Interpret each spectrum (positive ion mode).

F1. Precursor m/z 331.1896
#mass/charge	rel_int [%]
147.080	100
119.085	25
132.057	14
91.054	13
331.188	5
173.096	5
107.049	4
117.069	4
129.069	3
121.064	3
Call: C20H27O4+; most likely C20H26O4 as [M+H]+. No structure assigned. Energy setting: 27.5.
Peak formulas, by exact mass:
  91.054: C7H7+
  107.049: C7H7O+
  117.069: C9H9+
  119.085: C9H11+
  132.057: C9H8O+•
  147.080: C10H11O+
  173.096: C12H13O+
  331.188: C20H27O4+ (precursor)

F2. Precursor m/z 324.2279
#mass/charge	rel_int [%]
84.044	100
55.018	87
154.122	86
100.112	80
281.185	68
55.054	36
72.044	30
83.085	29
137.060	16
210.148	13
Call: Ion formula probably C17H30N3O3+. Energy setting: 27.5.
Peak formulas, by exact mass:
  55.018: C3H3O+
  55.054: C4H7+
  72.044: C3H6NO+
  83.085: C6H11+
  84.044: C4H6NO+
  100.112: C6H14N+
  137.060: C8H9O2+
  154.122: C9H16NO+
  210.148: C12H20NO2+
  281.185: C15H25N2O3+

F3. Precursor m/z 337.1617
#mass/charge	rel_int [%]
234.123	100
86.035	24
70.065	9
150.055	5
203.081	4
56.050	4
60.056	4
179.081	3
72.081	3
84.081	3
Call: Ion formula probably C16H26NaO6+. This spectrum alone may not be enough to confirm it. Energy setting: 27.5.

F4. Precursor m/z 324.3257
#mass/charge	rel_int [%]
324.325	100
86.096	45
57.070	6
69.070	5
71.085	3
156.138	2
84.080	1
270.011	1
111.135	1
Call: [M+H]+ of C21H41NO; a weak lead is 1-piperidin-1-ylhexadecan-1-one, CCCCCCCCCCCCCCCC(=O)N1CCCCC1 or something close to it. Energy setting: 27.5.
Peak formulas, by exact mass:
  57.070: C4H9+
  69.070: C5H9+
  71.085: C5H11+
  86.096: C5H12N+
  324.325: C21H42NO+ (precursor)
Structure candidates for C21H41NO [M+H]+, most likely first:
  0.66 1-piperidin-1-ylhexadecan-1-one, CCCCCCCCCCCCCCCC(=O)N1CCCCC1
  0.34 none of these

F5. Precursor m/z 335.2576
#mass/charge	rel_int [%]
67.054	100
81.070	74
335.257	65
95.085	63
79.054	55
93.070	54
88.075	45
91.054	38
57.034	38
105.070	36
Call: A weak lead: MG 18:3, C21H36O4, [M+H-H2O]+. Energy setting: 27.5.
Peak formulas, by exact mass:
  57.034: C3H5O+
  67.054: C5H7+
  79.054: C6H7+
  81.070: C6H9+
  91.054: C7H7+
  93.070: C7H9+
  95.085: C7H11+
  105.070: C8H9+
  335.257: C21H35O3+ (precursor)

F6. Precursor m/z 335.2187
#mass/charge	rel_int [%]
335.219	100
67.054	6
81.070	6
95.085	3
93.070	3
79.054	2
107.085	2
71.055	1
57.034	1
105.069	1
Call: C18H32NaO4+; most likely C18H32O4 as [M+Na]+. No structure assigned. Energy setting: 27.5.
Peak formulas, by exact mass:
  57.034: C3H5O+
  67.054: C5H7+
  79.054: C6H7+
  81.070: C6H9+
  93.070: C7H9+
  95.085: C7H11+
  105.069: C8H9+
  107.085: C8H11+
  335.219: C18H32NaO4+ (precursor)

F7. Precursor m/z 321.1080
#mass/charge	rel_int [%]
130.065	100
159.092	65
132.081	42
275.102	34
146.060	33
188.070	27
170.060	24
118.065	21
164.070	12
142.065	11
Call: [M+H]+ of C15H16N2O6; a weak lead is O=C(CC(O)C(=O)O)NC(Cc1c[nH]c2ccccc12)C(=O)O or something close to it. Energy setting: 27.5.
Peak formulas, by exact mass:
  118.065: C8H8N+
  130.065: C9H8N+
  132.081: C9H10N+
  142.065: C10H8N+
  146.060: C9H8NO+
  159.092: C10H11N2+
  164.070: C9H10NO2+
  170.060: C11H8NO+
  188.070: C11H10NO2+
  275.102: C14H15N2O4+
Structure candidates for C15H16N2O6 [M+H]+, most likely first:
  0.21 O=C(CC(O)C(=O)O)NC(Cc1c[nH]c2ccccc12)C(=O)O
  0.79 none of these

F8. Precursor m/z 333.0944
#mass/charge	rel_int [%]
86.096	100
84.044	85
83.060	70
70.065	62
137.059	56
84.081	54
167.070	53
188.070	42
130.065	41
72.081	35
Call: Small ions: 167.070 C9H11O3+, 130.065 C9H8N+, 86.096 C5H12N+, 84.081 C5H10N+, 84.044 C4H6NO+, 83.060 C4H7N2+, 72.081 C4H10N+, 70.065 C4H8N+. Tentative formulas, best first: C13H13N6O5+, score 0.14. Energy setting: 27.5.

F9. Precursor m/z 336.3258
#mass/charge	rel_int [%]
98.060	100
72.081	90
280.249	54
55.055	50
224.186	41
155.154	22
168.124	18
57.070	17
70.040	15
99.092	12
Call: Small ions: 99.092 C5H11N2+, 98.060 C5H8NO+, 72.081 C4H10N+, 70.040 C2H4N3+, 57.070 C4H9+, 55.055 C4H7+. Energy setting: 27.5.

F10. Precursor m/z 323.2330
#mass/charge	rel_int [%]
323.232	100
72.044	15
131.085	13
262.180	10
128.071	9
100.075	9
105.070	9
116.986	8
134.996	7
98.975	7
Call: Small ions: 131.085 C10H11+, 128.071 C6H10NO2+, 105.070 C8H9+, 100.075 C5H10NO+, 72.044 C3H6NO+. Tentative formulas, best first: C18H31N2O3+, score 0.25. Energy setting: 27.5.

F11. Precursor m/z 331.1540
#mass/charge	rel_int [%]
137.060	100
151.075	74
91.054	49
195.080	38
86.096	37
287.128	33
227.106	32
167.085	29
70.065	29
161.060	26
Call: Small ions: 151.075 C9H11O2+, 137.060 C8H9O2+, 91.054 C7H7+, 86.096 C5H12N+, 70.065 C4H8N+. Energy setting: 27.5.

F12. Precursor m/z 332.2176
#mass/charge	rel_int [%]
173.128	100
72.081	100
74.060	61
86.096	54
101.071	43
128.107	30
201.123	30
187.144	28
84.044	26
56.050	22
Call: C15H30N3O5+; most likely C15H29N3O5 as [M+H]+. No structure assigned. Energy setting: 27.5.
Peak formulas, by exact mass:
  56.050: C3H6N+
  72.081: C4H10N+
  74.060: C3H8NO+
  84.044: C4H6NO+
  86.096: C5H12N+
  101.071: C4H9N2O+
  128.107: C7H14NO+
  173.128: C8H17N2O2+
  187.144: C9H19N2O2+
  201.123: C9H17N2O3+
Structure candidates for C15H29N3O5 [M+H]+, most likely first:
  0.20 Thr-Val-Leu, CC(C)CC(NC(=O)C(NC(=O)C(N)C(C)O)C(C)C)C(=O)O
  0.14 Thr-Val-Ile, CCC(C)C(NC(=O)C(NC(=O)C(N)C(C)O)C(C)C)C(=O)O
  0.66 none of these

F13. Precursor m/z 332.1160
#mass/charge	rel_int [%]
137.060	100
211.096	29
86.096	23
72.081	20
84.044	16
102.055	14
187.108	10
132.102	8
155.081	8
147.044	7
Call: C14H22NO6S+; most likely C14H21NO6S as [M+H]+. No structure assigned. Energy setting: 27.5.
Peak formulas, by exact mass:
  72.081: C4H10N+
  84.044: C4H6NO+
  86.096: C5H12N+
  102.055: C4H8NO2+
  132.102: C6H14NO2+
  137.060: C8H9O2+
  147.044: C9H7O2+
  211.096: C11H15O4+

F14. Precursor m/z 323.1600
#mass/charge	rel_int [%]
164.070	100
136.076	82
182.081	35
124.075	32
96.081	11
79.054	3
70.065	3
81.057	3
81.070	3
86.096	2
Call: Ion formula probably C16H23N2O5+. Energy setting: 27.5.
Peak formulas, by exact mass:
  96.081: C6H10N+
  124.075: C7H10NO+
  136.076: C8H10NO+
  164.070: C9H10NO2+
  182.081: C9H12NO3+

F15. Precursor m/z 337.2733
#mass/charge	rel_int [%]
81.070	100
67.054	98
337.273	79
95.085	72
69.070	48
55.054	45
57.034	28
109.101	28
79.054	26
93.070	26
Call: Probably MG 18:2, C21H38O4, as [M+H-H2O]+. Energy setting: 27.5.
Peak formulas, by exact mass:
  55.054: C4H7+
  57.034: C3H5O+
  67.054: C5H7+
  69.070: C5H9+
  79.054: C6H7+
  81.070: C6H9+
  93.070: C7H9+
  95.085: C7H11+
  109.101: C8H13+
  337.273: C21H37O3+ (precursor)

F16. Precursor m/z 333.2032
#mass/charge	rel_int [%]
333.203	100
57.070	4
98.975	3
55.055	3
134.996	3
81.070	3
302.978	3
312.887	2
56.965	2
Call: Ion formula probably C18H30NaO4+. Energy setting: 27.5.

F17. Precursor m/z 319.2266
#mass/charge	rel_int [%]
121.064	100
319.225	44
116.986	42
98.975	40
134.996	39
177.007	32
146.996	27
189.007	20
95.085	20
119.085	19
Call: C20H31O3+; most likely C20H30O3 as [M+H]+. No structure assigned. Energy setting: 27.5.
Peak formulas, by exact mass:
  95.085: C7H11+
  119.085: C9H11+
  121.064: C8H9O+
  319.225: C20H31O3+ (precursor)

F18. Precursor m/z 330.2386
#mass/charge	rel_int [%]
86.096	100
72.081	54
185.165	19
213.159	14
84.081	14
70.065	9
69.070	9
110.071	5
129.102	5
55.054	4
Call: C16H32N3O4+; most likely C16H31N3O4 as [M+H]+. No structure assigned. Energy setting: 27.5.
Peak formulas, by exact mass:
  55.054: C4H7+
  69.070: C5H9+
  70.065: C4H8N+
  72.081: C4H10N+
  84.081: C5H10N+
  86.096: C5H12N+
  110.071: C5H8N3+
  129.102: C6H13N2O+
  185.165: C10H21N2O+
  213.159: C11H21N2O2+
Structure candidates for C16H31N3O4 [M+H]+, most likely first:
  0.11 Leu-Val-Val, CC(C)CC(N)C(=O)NC(C(=O)NC(C(=O)O)C(C)C)C(C)C
  0.05 Ile-Val-Val, CCC(C)C(N)C(=O)NC(C(=O)NC(C(=O)O)C(C)C)C(C)C
  0.05 Val-Ile-Val, CCC(C)C(NC(=O)C(N)C(C)C)C(=O)NC(C(=O)O)C(C)C
  0.03 Val-Leu-Val, CC(C)CC(NC(=O)C(N)C(C)C)C(=O)NC(C(=O)O)C(C)C
  0.76 none of these

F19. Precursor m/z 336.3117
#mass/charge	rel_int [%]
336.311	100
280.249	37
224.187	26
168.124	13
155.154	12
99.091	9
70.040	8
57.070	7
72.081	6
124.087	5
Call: [M+H]+ of C19H37N5; best candidate, uncertain: 2-N,2-N,4-N,4-N-tetrabutyl-1,3,5-triazine-2,4-diamine, CCCCN(CCCC)c1ncnc(N(CCCC)CCCC)n1. Energy setting: 27.5.
Peak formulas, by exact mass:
  57.070: C4H9+
  72.081: C4H10N+
  99.091: C5H11N2+
  124.087: C6H10N3+
  155.154: C9H19N2+
  168.124: C7H14N5+
  224.187: C11H22N5+
  280.249: C15H30N5+
  336.311: C19H38N5+ (precursor)
Structure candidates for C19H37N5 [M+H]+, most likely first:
  0.58 2-N,2-N,4-N,4-N-tetrabutyl-1,3,5-triazine-2,4-diamine, CCCCN(CCCC)c1ncnc(N(CCCC)CCCC)n1
  0.03 CC(C)CN(CC(C)C)c1ncnc(N(CC(C)C)CC(C)C)n1 (in silico)
  0.39 none of these

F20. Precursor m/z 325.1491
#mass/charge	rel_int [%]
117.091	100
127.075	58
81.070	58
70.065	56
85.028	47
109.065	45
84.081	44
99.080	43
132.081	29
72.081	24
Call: Small ions: 132.081 C9H10N+, 127.075 C7H11O2+, 117.091 C6H13O2+, 109.065 C7H9O+, 99.080 C6H11O+, 85.028 C4H5O2+, 84.081 C5H10N+, 81.070 C6H9+, 72.081 C4H10N+, 70.065 C4H8N+. Energy setting: 27.5.

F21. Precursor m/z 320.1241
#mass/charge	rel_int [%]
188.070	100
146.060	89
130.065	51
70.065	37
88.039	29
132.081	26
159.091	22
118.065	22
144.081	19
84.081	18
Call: [M+H]+ of C15H17N3O5; a weak lead is aspartyltryptophan, NC(CC(=O)O)C(=O)NC(Cc1c[nH]c2ccccc12)C(=O)O or something close to it. Likely class: Carboxylic acids and derivatives. Energy setting: 27.5.
Peak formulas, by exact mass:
  70.065: C4H8N+
  84.081: C5H10N+
  88.039: C3H6NO2+
  118.065: C8H8N+
  130.065: C9H8N+
  132.081: C9H10N+
  144.081: C10H10N+
  146.060: C9H8NO+
  159.091: C10H11N2+
  188.070: C11H10NO2+
Structure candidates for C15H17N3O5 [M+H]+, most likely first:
  0.69 aspartyltryptophan, NC(CC(=O)O)C(=O)NC(Cc1c[nH]c2ccccc12)C(=O)O
  0.03 NC(CC(=O)NC(Cc1c[nH]c2ccccc12)C(=O)O)C(=O)O
  0.28 none of these

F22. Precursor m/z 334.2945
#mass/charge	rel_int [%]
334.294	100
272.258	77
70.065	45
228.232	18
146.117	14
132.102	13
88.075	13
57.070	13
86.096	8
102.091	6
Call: [M+H]+ of C18H39NO4; a weak lead is 2-[2-[decyl-[2-(2-hydroxyethoxy)ethyl]amino]ethoxy]ethanol, CCCCCCCCCCN(CCOCCO)CCOCCO or something close to it. Energy setting: 27.5.
Peak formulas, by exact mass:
  57.070: C4H9+
  70.065: C4H8N+
  86.096: C5H12N+
  88.075: C4H10NO+
  102.091: C5H12NO+
  132.102: C6H14NO2+
  146.117: C7H16NO2+
  228.232: C14H30NO+
  272.258: C16H34NO2+
  334.294: C18H40NO4+ (precursor)
Structure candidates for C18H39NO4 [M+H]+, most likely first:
  0.62 2-[2-[decyl-[2-(2-hydroxyethoxy)ethyl]amino]ethoxy]ethanol, CCCCCCCCCCN(CCOCCO)CCOCCO
  0.38 none of these

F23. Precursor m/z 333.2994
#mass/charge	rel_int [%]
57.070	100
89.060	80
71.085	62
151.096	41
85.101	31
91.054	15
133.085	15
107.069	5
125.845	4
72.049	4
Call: [M+H]+ of C19H40O4; a weak lead is 2-[2-(2-tridecoxyethoxy)ethoxy]ethanol, CCCCCCCCCCCCCOCCOCCOCCO or something close to it. Likely class: Organooxygen compounds. Energy setting: 27.5.
Peak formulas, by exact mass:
  57.070: C4H9+
  71.085: C5H11+
  85.101: C6H13+
  91.054: C7H7+
  107.069: C4H11O3+
  151.096: C6H15O4+
Structure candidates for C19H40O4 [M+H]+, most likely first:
  0.64 2-[2-(2-tridecoxyethoxy)ethoxy]ethanol, CCCCCCCCCCCCCOCCOCCOCCO
  0.04 2-[2-[2-(11-methyldodecoxy)ethoxy]ethoxy]ethanol, CC(C)CCCCCCCCCCOCCOCCOCCO
  0.32 none of these

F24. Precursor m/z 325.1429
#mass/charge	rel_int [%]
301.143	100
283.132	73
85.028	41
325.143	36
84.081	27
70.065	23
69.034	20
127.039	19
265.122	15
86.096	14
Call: Neutral losses: C2H2O to 283.132, C2H4O2 to 265.122. Small ions: 127.039 C6H7O3+, 86.096 C5H12N+, 85.028 C4H5O2+, 84.081 C5H10N+, 70.065 C4H8N+, 69.034 C4H5O+. Tentative formulas, best first: C12H25N2O6S+, score 0.11. Energy setting: 27.5.

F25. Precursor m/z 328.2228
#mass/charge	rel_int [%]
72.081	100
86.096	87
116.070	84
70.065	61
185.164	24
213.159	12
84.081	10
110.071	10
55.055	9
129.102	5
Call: [M+H]+ of C16H29N3O4; a weak lead is Leu-Val-Pro, CC(C)CC(N)C(=O)NC(C(=O)N1CCCC1C(=O)O)C(C)C or something close to it. Energy setting: 27.5.
Peak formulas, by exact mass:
  55.055: C4H7+
  70.065: C4H8N+
  72.081: C4H10N+
  84.081: C5H10N+
  86.096: C5H12N+
  110.071: C5H8N3+
  116.070: C5H10NO2+
  129.102: C6H13N2O+
  185.164: C10H21N2O+
  213.159: C11H21N2O2+
Structure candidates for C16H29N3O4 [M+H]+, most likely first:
  0.10 Ile-Val-Pro, CCC(C)C(N)C(=O)NC(C(=O)N1CCCC1C(=O)O)C(C)C
  0.08 Val-Ile-Pro, CCC(C)C(NC(=O)C(N)C(C)C)C(=O)N1CCCC1C(=O)O
  0.06 Leu-Val-Pro, CC(C)CC(N)C(=O)NC(C(=O)N1CCCC1C(=O)O)C(C)C
  0.04 Val-Leu-Pro, CC(C)CC(NC(=O)C(N)C(C)C)C(=O)N1CCCC1C(=O)O
  0.72 none of these

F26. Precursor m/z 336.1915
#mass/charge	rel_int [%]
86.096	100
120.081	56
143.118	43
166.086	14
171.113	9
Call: [M+H]+ of C17H25N3O4; a weak lead is Ile-Gly-Phe, CCC(C)C(N)C(=O)NCC(=O)NC(Cc1ccccc1)C(=O)O or something close to it. Energy setting: 27.5.
Peak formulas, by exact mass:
  86.096: C5H12N+
  120.081: C8H10N+
  143.118: C7H15N2O+
  166.086: C9H12NO2+
  171.113: C8H15N2O2+
Structure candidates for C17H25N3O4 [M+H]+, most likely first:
  0.58 Ile-Gly-Phe, CCC(C)C(N)C(=O)NCC(=O)NC(Cc1ccccc1)C(=O)O
  0.15 Leu-Gly-Phe, CC(C)CC(N)C(=O)NCC(=O)NC(Cc1ccccc1)C(=O)O
  0.27 none of these

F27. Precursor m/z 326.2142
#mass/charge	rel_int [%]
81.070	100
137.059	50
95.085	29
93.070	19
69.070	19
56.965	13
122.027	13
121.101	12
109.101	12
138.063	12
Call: [M+H]+ of C18H31NO2S; best candidate, uncertain: S-farnesylcysteine, CC(C)=CCCC(C)=CCCC(C)=CCSCC(N)C(=O)O. Energy setting: 27.5.
Peak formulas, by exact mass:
  69.070: C5H9+
  81.070: C6H9+
  93.070: C7H9+
  95.085: C7H11+
  109.101: C8H13+
  121.101: C9H13+
  122.027: C3H8NO2S+
  137.059: C8H9O2+
Structure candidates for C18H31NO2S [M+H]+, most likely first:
  0.67 S-farnesylcysteine, CC(C)=CCCC(C)=CCCC(C)=CCSCC(N)C(=O)O
  0.08 CC(C)=CCCC(C)=CCCC(C)=CCNC(CS)C(=O)O
  0.25 none of these

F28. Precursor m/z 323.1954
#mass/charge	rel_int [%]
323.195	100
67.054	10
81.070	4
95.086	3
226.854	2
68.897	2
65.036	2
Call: Small ions: 95.086 C7H11+, 81.070 C6H9+, 67.054 C5H7+. Tentative formulas, best first: C17H27N2O4+, score 0.10. Energy setting: 27.5.

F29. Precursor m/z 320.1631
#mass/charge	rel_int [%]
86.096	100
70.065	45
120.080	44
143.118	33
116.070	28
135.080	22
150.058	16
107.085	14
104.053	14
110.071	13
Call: Small ions: 143.118 C7H15N2O+, 135.080 C9H11O+, 120.080 C8H10N+, 116.070 C5H10NO2+, 110.071 C5H8N3+, 107.085 C8H11+, 86.096 C5H12N+, 70.065 C4H8N+. Tentative formulas, best first: C13H26N3O4S+, score 0.34. Energy setting: 27.5.

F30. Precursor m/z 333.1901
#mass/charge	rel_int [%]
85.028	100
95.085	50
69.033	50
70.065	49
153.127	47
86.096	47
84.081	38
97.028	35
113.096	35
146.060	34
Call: Neutral losses: C6H12O6 to 153.127. Small ions: 153.127 C10H17O+, 113.096 C7H13O+, 97.028 C5H5O2+, 95.085 C7H11+, 86.096 C5H12N+, 85.028 C4H5O2+, 84.081 C5H10N+, 70.065 C4H8N+, 69.033 C4H5O+. Energy setting: 27.5.

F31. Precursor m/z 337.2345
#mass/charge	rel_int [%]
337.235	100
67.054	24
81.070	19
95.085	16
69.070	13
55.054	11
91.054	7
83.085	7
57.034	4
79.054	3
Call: Ion formula probably C18H34NaO4+. Energy setting: 27.5.
Peak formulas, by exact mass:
  55.054: C4H7+
  57.034: C3H5O+
  67.054: C5H7+
  69.070: C5H9+
  79.054: C6H7+
  81.070: C6H9+
  83.085: C6H11+
  91.054: C7H7+
  95.085: C7H11+
  337.235: C18H34NaO4+ (precursor)

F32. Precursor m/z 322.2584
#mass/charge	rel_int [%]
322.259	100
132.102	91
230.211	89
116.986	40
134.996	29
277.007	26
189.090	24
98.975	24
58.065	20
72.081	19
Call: Small ions: 132.102 C6H14NO2+, 72.081 C4H10N+, 58.065 C3H8N+. Energy setting: 27.5.

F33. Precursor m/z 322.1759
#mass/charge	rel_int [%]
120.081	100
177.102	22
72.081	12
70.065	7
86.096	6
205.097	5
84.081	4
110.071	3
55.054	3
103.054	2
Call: [M+H]+ of C16H23N3O4; probably Gly-Phe-Val, CC(C)C(NC(=O)C(Cc1ccccc1)NC(=O)CN)C(=O)O or a near isomer. Likely class: Carboxylic acids and derivatives. Energy setting: 27.5.
Peak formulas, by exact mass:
  70.065: C4H8N+
  72.081: C4H10N+
  86.096: C5H12N+
  120.081: C8H10N+
  177.102: C10H13N2O+
  205.097: C11H13N2O2+
Structure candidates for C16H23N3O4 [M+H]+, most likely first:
  0.73 Gly-Phe-Val, CC(C)C(NC(=O)C(Cc1ccccc1)NC(=O)CN)C(=O)O
  0.27 none of these

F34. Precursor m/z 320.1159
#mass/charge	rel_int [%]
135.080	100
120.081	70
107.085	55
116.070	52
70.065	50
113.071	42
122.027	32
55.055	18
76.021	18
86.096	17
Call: Small ions: 135.080 C9H11O+, 120.081 C8H10N+, 116.070 C5H10NO2+, 113.071 C5H9N2O+, 107.085 C8H11+, 86.096 C5H12N+, 70.065 C4H8N+, 55.055 C4H7+. Tentative formulas, best first: C13H22NO6S+, score 0.27. Energy setting: 27.5.

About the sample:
Source given for the study: Manihot esculenta
Instrument: Q Exactive
Title: Reference metabolome of Manihot esculenta, several tissues, redundant spectra removed
